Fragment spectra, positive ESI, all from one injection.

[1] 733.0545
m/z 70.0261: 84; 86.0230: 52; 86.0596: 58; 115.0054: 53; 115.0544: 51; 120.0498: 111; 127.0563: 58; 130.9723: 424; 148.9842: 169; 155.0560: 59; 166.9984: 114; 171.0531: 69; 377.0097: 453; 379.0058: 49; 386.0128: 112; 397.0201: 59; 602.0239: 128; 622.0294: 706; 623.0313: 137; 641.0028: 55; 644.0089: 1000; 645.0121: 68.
Fragments with one fitting formula: 115.0544 C9H7+, 86.0596 C4H8NO+. No formula scored well. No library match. RT = 3.5 min

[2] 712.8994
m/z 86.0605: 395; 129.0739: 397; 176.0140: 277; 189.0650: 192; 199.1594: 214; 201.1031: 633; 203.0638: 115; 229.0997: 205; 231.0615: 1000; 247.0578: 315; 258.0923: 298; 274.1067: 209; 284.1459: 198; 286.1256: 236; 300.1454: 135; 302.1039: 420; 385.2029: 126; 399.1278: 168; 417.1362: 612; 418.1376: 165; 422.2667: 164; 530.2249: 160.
Fragments with one fitting formula: 86.0605 C4H8NO+. No formula scored well. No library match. RT = 5.2 min

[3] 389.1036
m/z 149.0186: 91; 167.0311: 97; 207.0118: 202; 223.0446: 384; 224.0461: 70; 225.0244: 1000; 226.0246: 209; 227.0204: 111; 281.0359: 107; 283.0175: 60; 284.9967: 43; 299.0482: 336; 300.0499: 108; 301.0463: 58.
No formula scored well. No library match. RT = 5.3 min

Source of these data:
Instrument: impact HD
Run type: pooled QC
Title: Human Skin Microbiome Isolates
